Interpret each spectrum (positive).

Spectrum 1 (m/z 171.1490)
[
55.0546; I=5 [C4H7+]
72.0447; I=45 [C3H6NO+ (C6H13N lost)]
83.0494; I=4 [C5H7O+ (C4H12N2 lost)]
83.0858; I=12 [C6H11+ (C3H8N2O lost)]
88.9530; I=3
89.0712; I=69 [C3H9N2O+ (C6H10 lost)]
90.0744; I=2
101.0599; I=5
111.0442; I=9
129.0547; I=4
148.9767; I=4
155.0702; I=8
171.1491; I=100 [C9H19N2O+ precursor]
]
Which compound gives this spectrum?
Tentatively 3-Cyclohexyl-1,1-dimethylurea, CN(C)C(=O)NC1CCCCC1 or a related isomer (C9H18N2O, [M+H]+). RT 12.8 min.
Chance of each structure for C9H18N2O [M+H]+: 3-Cyclohexyl-1,1-dimethylurea, CN(C)C(=O)NC1CCCCC1 (32%); none of these (68%)

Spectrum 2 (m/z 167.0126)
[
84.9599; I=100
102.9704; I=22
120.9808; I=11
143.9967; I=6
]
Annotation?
Likely inorganic or metal-containing ion. RT 12.9 min.

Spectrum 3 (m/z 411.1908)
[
150.0547; I=14 [C8H8NO2+]
188.0705; I=4 [C11H10NO2+]
190.0858; I=3 [C11H12NO2+]
212.1285; I=3 [C11H18NO3+]
215.0813; I=6 [C12H11N2O2+]
229.0968; I=9 [C13H13N2O2+]
238.1432; I=3 [C13H20NO3+]
241.0969; I=9 [C14H13N2O2+]
243.1129; I=4 [C14H15N2O2+]
254.1039; I=2 [C12H16NO5+]
267.1125; I=3 [C16H15N2O2+]
269.1282; I=26 [C16H17N2O2+]
293.0925; I=4 [C17H13N2O3+]
293.1286; I=5 [C18H17N2O2+]
295.1433; I=7 [C18H19N2O2+]
325.1185; I=2 [C18H17N2O4+ (C5H10O lost)]
365.1487; I=4 [C21H21N2O4+ (C2H6O lost)]
379.1644; I=19 [C22H23N2O4+ (CH4O lost)]
380.1678; I=5
381.1800; I=10 [C22H25N2O4+ (CH2O lost)]
409.1764; I=2
411.1920; I=100 [C23H27N2O5+ precursor]
]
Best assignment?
Ion C23H27N2O5+, likely [M+H]+ of C23H26N2O5; structure open. RT 12.9 min.

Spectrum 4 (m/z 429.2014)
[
56.0498; I=5 [C3H6N+]
75.0443; I=13 [C3H7O2+]
86.0602; I=6 [C4H8NO+]
108.0808; I=7 [C7H10N+]
110.0966; I=6 [C7H12N+]
115.0390; I=19 [C5H7O3+]
129.0545; I=15 [C6H9O3+]
152.0704; I=6 [C8H10NO2+]
174.0913; I=8 [C11H12NO+]
176.0704; I=12 [C10H10NO2+]
178.0495; I=7 [C9H8NO3+]
188.0706; I=9 [C11H10NO2+]
190.0860; I=11 [C11H12NO2+]
206.0809; I=14 [C11H12NO3+]
206.1166; I=5 [C12H16NO2+]
236.1277; I=8 [C13H18NO3+]
238.1436; I=100 [C13H20NO3+]
295.1439; I=6 [C18H19N2O2+]
399.1908; I=6 [C22H27N2O5+ (CH2O lost)]
411.1906; I=9 [C23H27N2O5+ (H2O lost)]
413.2070; I=40
429.2022; I=89 [C23H29N2O6+ precursor]
]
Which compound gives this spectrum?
Ion C23H29N2O6+, likely [M+H]+ of C23H28N2O6; structure open. RT 12.9 min.

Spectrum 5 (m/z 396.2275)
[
68.0498; I=18 [C4H6N+]
144.0805; I=18 [C10H10N+]
156.0810; I=8 [C11H10N+]
170.0964; I=32 [C12H12N+]
171.0996; I=8
172.0966; I=28 [C8H14NO3+]
182.0964; I=15 [C13H12N+]
198.1125; I=9 [C10H16NO3+]
199.1230; I=53 [C13H15N2+]
200.1259; I=7
233.1074; I=21 [C16H13N2+]
235.0858; I=11 [C15H11N2O+]
251.1546; I=8 [C17H19N2+]
262.1464; I=37 [C18H18N2+•]
267.1127; I=39 [C16H15N2O2+]
277.1343; I=15 [C18H17N2O+]
279.1487; I=13 [C18H19N2O+]
321.1584; I=9 [C20H21N2O2+ (C3H9NO lost)]
337.1559; I=8 [C20H21N2O3+ (C3H9N lost)]
365.1492; I=15
369.1795; I=12
396.2283; I=100 [C23H30N3O3+ precursor]
]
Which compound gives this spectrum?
Ion C23H30N3O3+, likely [M+H]+ of C23H29N3O3; structure open. RT 12.9 min.

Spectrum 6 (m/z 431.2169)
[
75.0443; I=12 [C3H7O2+]
89.0599; I=4
110.0965; I=5 [C7H12N+]
115.0389; I=11 [C5H7O3+]
129.0546; I=12 [C6H9O3+]
152.0705; I=6 [C8H10NO2+]
174.0911; I=6 [C11H12NO+]
176.0705; I=4 [C10H10NO2+]
190.0861; I=8 [C11H12NO2+]
206.0812; I=10 [C11H12NO3+]
206.1173; I=3 [C12H16NO2+]
215.1179; I=4 [C13H15N2O+]
226.1433; I=5 [C12H20NO3+]
238.1436; I=74 [C13H20NO3+]
239.1472; I=12
271.1451; I=4 [C16H19N2O2+]
399.1904; I=5 [C22H27N2O5+ (CH4O lost)]
413.2065; I=27 [C23H29N2O5+ (H2O lost)]
414.2104; I=7
415.2186; I=6
429.2018; I=9
431.2178; I=100 [C23H31N2O6+ precursor]
]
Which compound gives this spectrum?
Tentatively CCC1CN2CCC3(OO)C(=Nc4cccc(OC)c43)C2CC1C(=COC)C(=O)OC or a related isomer (C23H30N2O6, [M+H]+). RT 12.9 min.

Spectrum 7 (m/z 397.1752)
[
68.0498; I=8 [C4H6N+]
144.0806; I=9 [C10H10N+]
156.0806; I=3 [C11H10N+]
158.0964; I=4 [C11H12N+]
170.0963; I=19 [C12H12N+]
172.0967; I=15 [C8H14NO3+]
182.0965; I=10 [C13H12N+]
198.1123; I=7 [C10H16NO3+]
199.1230; I=26 [C13H15N2+]
200.1263; I=4
221.1077; I=4 [C15H13N2+]
233.1068; I=7 [C16H13N2+]
235.0863; I=5 [C15H11N2O+]
251.1546; I=4 [C17H19N2+]
262.1468; I=9 [C18H18N2+•]
267.1128; I=13 [C16H15N2O2+]
277.1332; I=8 [C18H17N2O+]
279.1488; I=4 [C18H19N2O+]
321.1597; I=3 [C20H21N2O2+ (C2H4O3 lost)]
365.1492; I=5 [C21H21N2O4+ (CH4O lost)]
369.1791; I=4 [C21H25N2O4+ (CO lost)]
397.1762; I=100 [C22H25N2O5+ precursor]
]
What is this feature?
Ion C22H25N2O5+, likely [M+H]+ of C22H24N2O5; structure open. RT 12.9 min.

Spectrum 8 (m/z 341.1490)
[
239.1178; I=5 [C15H15N2O+]
251.1181; I=6 [C16H15N2O+ (C3H6O3 lost)]
253.0978; I=3 [C15H13N2O2+ (C4H8O2 lost)]
253.1341; I=3 [C16H17N2O+ (C3H4O3 lost)]
266.1407; I=11 [C17H18N2O+•]
267.1127; I=3 [C16H15N2O2+ (C3H6O2 lost)]
268.1185; I=2
269.1653; I=2
281.1281; I=21 [C17H17N2O2+ (C2H4O2 lost)]
282.1351; I=8 [C17H18N2O2+•]
283.1432; I=6 [C17H19N2O2+ (C2H2O2 lost)]
295.1419; I=5
297.1594; I=54 [C18H21N2O2+ (CO2 lost)]
298.1626; I=10
301.1407; I=18
302.1445; I=2
313.1551; I=3 [C18H21N2O3+ (CO lost)]
341.1493; I=100 [C19H21N2O4+ precursor]
]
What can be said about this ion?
Best ion formula, uncertain: C19H21N2O4+. RT 12.8 min.

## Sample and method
Source: Mitragyna speciosa
Acquired on: Q Exactive Plus
Run details: material: leaf; method: positive mode, Q Exactive Plus; strain: red vein
Study: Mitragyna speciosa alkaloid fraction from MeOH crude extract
Keywords: Natural Product
Repository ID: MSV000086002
